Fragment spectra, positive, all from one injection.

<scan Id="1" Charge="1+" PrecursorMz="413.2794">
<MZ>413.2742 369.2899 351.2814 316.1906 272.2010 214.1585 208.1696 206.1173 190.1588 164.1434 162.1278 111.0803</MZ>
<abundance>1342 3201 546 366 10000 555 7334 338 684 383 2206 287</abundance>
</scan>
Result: Mass differences fit CO2 to 369.2899. Likely formula C25H36N2O3 ([M+H]+, ion C25H37N2O3+). Confidence 0.78. It comes off at 3.5 min.

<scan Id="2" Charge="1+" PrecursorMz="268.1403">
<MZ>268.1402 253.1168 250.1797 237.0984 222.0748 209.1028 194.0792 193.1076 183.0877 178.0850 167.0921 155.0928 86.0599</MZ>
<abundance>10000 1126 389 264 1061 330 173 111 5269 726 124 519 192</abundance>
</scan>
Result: Unknown. It comes off at 3.7 min.

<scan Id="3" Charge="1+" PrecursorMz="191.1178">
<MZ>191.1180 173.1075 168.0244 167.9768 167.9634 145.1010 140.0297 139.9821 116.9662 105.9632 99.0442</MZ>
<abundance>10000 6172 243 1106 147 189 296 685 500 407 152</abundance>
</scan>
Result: Mass differences fit H2O to 173.1075. Tentative composition C11H15N2O+. Confidence 0.67. It comes off at 3.8 min.

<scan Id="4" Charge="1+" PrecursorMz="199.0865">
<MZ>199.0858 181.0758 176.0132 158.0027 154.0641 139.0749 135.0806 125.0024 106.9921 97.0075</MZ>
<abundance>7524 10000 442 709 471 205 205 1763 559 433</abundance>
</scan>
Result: Mass differences fit H2O to 181.0758. Tentative composition C12H11N2O+. This spectrum alone may not be enough to confirm it. Confidence 0.82. It comes off at 3.9 min.

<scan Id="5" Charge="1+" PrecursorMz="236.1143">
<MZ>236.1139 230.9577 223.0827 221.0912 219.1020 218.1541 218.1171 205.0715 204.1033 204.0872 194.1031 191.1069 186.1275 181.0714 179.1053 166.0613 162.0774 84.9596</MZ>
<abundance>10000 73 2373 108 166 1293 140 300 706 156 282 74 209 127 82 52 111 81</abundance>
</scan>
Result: Mass differences fit CH5N to 205.0715, C2H2O to 194.1031. It comes off at 4.0 min.

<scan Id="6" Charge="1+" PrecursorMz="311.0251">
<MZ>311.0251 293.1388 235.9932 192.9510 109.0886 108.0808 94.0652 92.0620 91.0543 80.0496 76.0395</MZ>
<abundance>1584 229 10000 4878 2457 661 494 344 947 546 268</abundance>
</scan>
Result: Mass differences fit C2H5NO2 to 235.9932. Low-mass fragments fit 108.0808 C7H10N+, 91.0543 C7H7+, 80.0496 C5H6N+. Formula candidates: C13H12ClN2O3S+ 0.36. It comes off at 4.2 min.

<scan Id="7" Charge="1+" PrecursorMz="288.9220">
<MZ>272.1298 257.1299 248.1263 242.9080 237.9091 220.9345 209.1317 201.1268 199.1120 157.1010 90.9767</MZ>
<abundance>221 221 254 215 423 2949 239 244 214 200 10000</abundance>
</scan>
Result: Likely inorganic or metal-containing ion. Confidence 0.80. It comes off at 4.3 min.

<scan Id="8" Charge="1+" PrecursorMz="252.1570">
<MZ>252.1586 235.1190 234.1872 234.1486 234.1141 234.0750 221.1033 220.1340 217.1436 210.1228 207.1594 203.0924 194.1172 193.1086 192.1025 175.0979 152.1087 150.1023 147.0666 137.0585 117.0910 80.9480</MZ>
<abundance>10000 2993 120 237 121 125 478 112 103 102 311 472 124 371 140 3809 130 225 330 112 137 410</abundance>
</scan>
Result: Tentative composition C12H23NNaO3+. This ion alone may not settle the call. It comes off at 4.5 min.

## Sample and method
Source given for the study: environmental samples
Acquired on: Q Exactive
Run details: method: C18 reverse phase, Q Exactive, positive ESI; extract: solid phase extraction (PPL), methanol; setting: oxycline; material: dissolved organic matter from seawater (PPL extract)
Data set: Lab ETNP 2017 and 2018
